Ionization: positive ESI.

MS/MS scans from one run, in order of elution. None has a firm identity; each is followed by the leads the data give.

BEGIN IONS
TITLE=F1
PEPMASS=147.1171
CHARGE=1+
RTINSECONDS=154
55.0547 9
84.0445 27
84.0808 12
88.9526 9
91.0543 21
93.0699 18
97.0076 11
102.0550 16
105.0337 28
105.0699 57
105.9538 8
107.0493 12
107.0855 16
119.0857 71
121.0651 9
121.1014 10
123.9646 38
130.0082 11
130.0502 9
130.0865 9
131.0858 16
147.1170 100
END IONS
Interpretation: Losses from the precursor: C2H4 to 119.0857, C3H6 to 105.0699, C4H8 to 91.0543. By mass alone: 131.0858 C10H11+, 121.1014 C9H13+, 119.0857 C9H11+, 107.0855 C8H11+, 105.0699 C8H9+, 93.0699 C7H9+, 91.0543 C7H7+, 55.0547 C4H7+. Often a marker: 91.0543 (benzyl or tropylium); isomers are possible.

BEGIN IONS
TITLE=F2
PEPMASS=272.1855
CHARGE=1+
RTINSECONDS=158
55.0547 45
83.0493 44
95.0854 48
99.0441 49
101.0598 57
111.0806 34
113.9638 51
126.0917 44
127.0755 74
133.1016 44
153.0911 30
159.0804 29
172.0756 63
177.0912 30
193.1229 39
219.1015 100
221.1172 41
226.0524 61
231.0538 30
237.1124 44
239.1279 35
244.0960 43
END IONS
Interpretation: Ion formula probably C14H26NO4+.
Peak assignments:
  m/z 193.1229 C12H17O2+ loss of C2H9NO2
  m/z 177.0912 C11H13O2+ loss of C3H13NO2
  m/z 159.0804 C11H11O+
  m/z 153.0911 C9H13O2+
  m/z 133.1016 C10H13+
  m/z 127.0755 C7H11O2+
  m/z 126.0917 C7H12NO+
  m/z 111.0806 C7H11O+
  m/z 101.0598 C5H9O2+
  m/z 99.0441 C5H7O2+
  m/z 95.0854 C7H11+
  m/z 83.0493 C5H7O+
  m/z 55.0547 C4H7+
Chance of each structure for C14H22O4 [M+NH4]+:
  C=C1C(=O)OC(CCCCCCCC)C1C(=O)O, p=0.10
  2-epi-botryodiplodinenone, C=C(C(C)=O)C(C)COC1OCC(C(C)=O)C1C, p=0.04
  other, p=0.86

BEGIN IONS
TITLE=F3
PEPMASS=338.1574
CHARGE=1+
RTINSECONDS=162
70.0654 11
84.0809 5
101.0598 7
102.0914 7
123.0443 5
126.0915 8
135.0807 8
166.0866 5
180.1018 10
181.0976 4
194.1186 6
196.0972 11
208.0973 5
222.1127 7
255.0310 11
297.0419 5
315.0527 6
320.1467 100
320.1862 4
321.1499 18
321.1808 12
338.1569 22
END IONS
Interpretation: Ion formula probably C15H25NNaO6+. Another ion of the same compound would help confirm this.
Peak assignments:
  m/z 338.1569 precursor
  m/z 320.1467 C15H23NNaO5+ loss of H2O
  m/z 222.1127 C12H16NO3+
  m/z 208.0973 C11H14NO3+
  m/z 196.0972 C10H14NO3+
  m/z 194.1186 C11H16NO2+
  m/z 180.1018 C10H14NO2+
  m/z 166.0866 C9H12NO2+
  m/z 135.0807 C9H11O+
  m/z 126.0915 C7H12NO+
  m/z 123.0443 C7H7O2+
  m/z 102.0914 C5H12NO+
  m/z 101.0598 C5H9O2+
  m/z 84.0809 C5H10N+
  m/z 70.0654 C4H8N+

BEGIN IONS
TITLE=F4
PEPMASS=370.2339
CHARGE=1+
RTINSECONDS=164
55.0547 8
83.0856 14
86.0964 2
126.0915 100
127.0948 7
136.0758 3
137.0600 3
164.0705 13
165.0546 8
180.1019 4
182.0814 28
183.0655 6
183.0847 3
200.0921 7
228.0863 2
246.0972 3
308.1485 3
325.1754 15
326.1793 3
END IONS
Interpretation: Formula candidates: C18H32N3O5+ (86% of fragment height). Losses from the precursor: C2H7N to 325.1754. By mass alone: 126.0915 C7H12NO+, 83.0856 C6H11+, 55.0547 C4H7+.

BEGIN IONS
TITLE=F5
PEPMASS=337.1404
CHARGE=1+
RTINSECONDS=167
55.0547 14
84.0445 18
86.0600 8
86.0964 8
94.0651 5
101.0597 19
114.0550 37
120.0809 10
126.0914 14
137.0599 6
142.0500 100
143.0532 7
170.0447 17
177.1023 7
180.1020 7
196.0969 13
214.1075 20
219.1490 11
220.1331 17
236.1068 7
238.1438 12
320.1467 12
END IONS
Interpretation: Ion formula probably C16H21N2O6+.
Peak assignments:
  m/z 238.1438 C13H20NO3+ loss of C3HNO3
  m/z 220.1331 C13H18NO2+
  m/z 219.1490 C13H19N2O+
  m/z 214.1075 C10H16NO4+
  m/z 196.0969 C10H14NO3+
  m/z 180.1020 C10H14NO2+
  m/z 177.1023 C10H13N2O+
  m/z 170.0447 C7H8NO4+
  m/z 142.0500 C6H8NO3+
  m/z 137.0599 C8H9O2+
  m/z 126.0914 C7H12NO+
  m/z 120.0809 C8H10N+
  m/z 114.0550 C5H8NO2+
  m/z 101.0597 C5H9O2+
  m/z 94.0651 C6H8N+
  m/z 86.0964 C5H12N+
  m/z 86.0600 C4H8NO+
  m/z 84.0445 C4H6NO+
  m/z 55.0547 C4H7+

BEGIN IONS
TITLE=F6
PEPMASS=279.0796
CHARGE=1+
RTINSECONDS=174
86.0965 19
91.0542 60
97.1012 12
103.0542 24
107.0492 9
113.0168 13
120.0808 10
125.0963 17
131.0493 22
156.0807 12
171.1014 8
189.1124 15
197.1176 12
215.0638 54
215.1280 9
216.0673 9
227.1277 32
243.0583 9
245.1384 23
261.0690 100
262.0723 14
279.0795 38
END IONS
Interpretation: C13H15N2O3S+; most likely C13H14N2O3S as [M+H]+. No structure assigned.
Peak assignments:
  m/z 279.0795 precursor
  m/z 261.0690 C13H13N2O2S+ loss of H2O
  m/z 243.0583 C13H11N2OS+ loss of 2 H2O
  m/z 215.0638 C12H11N2S+ loss of CH2O2 + H2O
  m/z 156.0807 C11H10N+
  m/z 131.0493 C9H7O+
  m/z 120.0808 C8H10N+
  m/z 113.0168 C4H5N2S+
  m/z 107.0492 C7H7O+
  m/z 103.0542 C8H7+
  m/z 91.0542 C7H7+
Chance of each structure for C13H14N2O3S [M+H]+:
  O=C(O)CCc1nc2sc3c(c2c(=O)[nH]1)CCCC3, p=0.20
  O=C(O)CCC1NC(=S)N(Cc2ccccc2)C1=O, p=0.07
  other, p=0.73

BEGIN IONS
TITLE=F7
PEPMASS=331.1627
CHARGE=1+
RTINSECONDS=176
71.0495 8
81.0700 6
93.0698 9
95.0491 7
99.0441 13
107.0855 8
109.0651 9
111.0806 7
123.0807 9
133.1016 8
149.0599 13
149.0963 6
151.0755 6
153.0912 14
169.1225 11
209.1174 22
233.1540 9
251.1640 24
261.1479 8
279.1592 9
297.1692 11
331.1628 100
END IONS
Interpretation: By mass alone: 169.1225 C10H17O2+, 153.0912 C9H13O2+, 151.0755 C9H11O2+, 149.0963 C10H13O+, 133.1016 C10H13+, 123.0807 C8H11O+, 111.0806 C7H11O+, 109.0651 C7H9O+, 107.0855 C8H11+, 99.0441 C5H7O2+, 95.0491 C6H7O+, 93.0698 C7H9+, 81.0700 C6H9+, 71.0495 C4H7O+.

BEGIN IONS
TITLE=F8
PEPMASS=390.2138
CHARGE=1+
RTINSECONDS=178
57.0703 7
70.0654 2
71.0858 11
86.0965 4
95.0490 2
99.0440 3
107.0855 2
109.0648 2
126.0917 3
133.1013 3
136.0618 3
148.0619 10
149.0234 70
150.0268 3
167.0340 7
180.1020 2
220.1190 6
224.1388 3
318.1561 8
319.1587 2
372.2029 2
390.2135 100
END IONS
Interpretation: Formula candidates: C19H28N5O4+ (94% of fragment height). If right, neutral C19H27N5O4, [M+H]+. Assuming C19H28N5O4+: fragments: 318.1561 C15H20N5O3+, 224.1388 C11H18N3O2+, 220.1190 C10H14N5O+, 167.0340 C8H7O4+, 149.0234 C8H5O3+, 148.0619 C6H6N5+, 136.0618 C5H6N5+, 126.0917 C7H12NO+, 86.0965 C5H12N+, 71.0858 C5H11+, 57.0703 C4H9+.

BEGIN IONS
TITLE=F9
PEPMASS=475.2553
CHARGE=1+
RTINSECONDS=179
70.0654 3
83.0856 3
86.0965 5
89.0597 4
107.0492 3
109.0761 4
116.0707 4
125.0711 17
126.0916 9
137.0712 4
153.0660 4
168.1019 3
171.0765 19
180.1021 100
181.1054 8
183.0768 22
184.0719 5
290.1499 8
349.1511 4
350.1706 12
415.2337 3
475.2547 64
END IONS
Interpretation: Ion formula probably C24H35N4O6+. Another ion of the same compound would help confirm this.
Peak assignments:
  m/z 475.2547 precursor
  m/z 350.1706 C17H24N3O5+
  m/z 290.1499 C15H20N3O3+
  m/z 184.0719 C7H10N3O3+
  m/z 183.0768 C8H11N2O3+
  m/z 180.1021 C10H14NO2+
  m/z 171.0765 C7H11N2O3+
  m/z 153.0660 C7H9N2O2+
  m/z 126.0916 C7H12NO+
  m/z 125.0711 C6H9N2O+
  m/z 109.0761 C6H9N2+
  m/z 86.0965 C5H12N+

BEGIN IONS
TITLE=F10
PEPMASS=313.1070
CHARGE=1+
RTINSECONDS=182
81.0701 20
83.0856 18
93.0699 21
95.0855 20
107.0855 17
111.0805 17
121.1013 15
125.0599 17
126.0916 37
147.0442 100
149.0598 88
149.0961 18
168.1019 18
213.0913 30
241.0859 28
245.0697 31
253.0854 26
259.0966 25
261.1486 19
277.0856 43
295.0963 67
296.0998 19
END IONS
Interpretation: Losses from the precursor: H2O to 295.0963, 2 H2O to 277.0856, C2H4O2 to 253.0854. By mass alone: 149.0961 C10H13O+, 126.0916 C7H12NO+, 125.0599 C7H9O2+, 111.0805 C7H11O+, 107.0855 C8H11+, 95.0855 C7H11+, 93.0699 C7H9+, 83.0856 C6H11+, 81.0701 C6H9+.

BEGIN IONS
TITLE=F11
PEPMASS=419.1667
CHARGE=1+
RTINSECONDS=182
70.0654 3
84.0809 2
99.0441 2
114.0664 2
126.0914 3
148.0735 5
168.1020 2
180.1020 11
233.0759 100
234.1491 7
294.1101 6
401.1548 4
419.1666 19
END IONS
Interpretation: Ion formula probably C20H28NaO8+. Another ion of the same compound would help confirm this. Much of the strong signal is not assigned to this ion.

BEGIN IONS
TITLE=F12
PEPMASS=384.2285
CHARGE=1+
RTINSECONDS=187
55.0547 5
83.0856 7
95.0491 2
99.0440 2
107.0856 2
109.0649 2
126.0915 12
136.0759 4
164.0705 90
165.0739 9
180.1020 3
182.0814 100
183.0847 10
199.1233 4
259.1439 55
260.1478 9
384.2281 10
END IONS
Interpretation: Ion formula probably C22H30N3O3+.
Peak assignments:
  m/z 384.2281 precursor
  m/z 259.1439 C15H19N2O2+
  m/z 199.1233 C13H15N2+
  m/z 182.0814 C9H12NO3+
  m/z 164.0705 C9H10NO2+
  m/z 136.0759 C8H10NO+
  m/z 126.0915 C7H12NO+
  m/z 83.0856 C6H11+
  m/z 55.0547 C4H7+

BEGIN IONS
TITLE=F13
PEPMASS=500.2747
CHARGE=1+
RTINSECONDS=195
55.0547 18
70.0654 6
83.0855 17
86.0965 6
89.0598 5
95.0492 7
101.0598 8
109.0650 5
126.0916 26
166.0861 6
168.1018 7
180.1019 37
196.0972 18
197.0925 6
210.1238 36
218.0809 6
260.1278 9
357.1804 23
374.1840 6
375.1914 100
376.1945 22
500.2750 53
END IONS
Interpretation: Formula candidates: C27H38N3O6+ (94% of fragment height). By mass alone: 126.0916 C7H12NO+, 109.0650 C7H9O+, 101.0598 C5H9O2+, 95.0492 C6H7O+, 89.0598 C4H9O2+, 86.0965 C5H12N+, 83.0855 C6H11+, 70.0654 C4H8N+, 55.0547 C4H7+.

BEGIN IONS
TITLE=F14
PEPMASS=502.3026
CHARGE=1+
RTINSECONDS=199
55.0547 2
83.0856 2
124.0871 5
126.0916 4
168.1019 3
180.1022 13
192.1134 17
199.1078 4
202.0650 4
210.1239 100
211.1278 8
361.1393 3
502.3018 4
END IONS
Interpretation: No annotation.

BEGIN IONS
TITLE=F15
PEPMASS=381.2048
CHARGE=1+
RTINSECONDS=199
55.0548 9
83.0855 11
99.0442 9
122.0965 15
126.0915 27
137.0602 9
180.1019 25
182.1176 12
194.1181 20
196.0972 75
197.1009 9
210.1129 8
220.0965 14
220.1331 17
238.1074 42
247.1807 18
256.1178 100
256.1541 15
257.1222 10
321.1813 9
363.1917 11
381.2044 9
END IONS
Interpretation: By mass alone: 137.0602 C8H9O2+, 126.0915 C7H12NO+, 122.0965 C8H12N+, 99.0442 C5H7O2+, 83.0855 C6H11+, 55.0548 C4H7+.
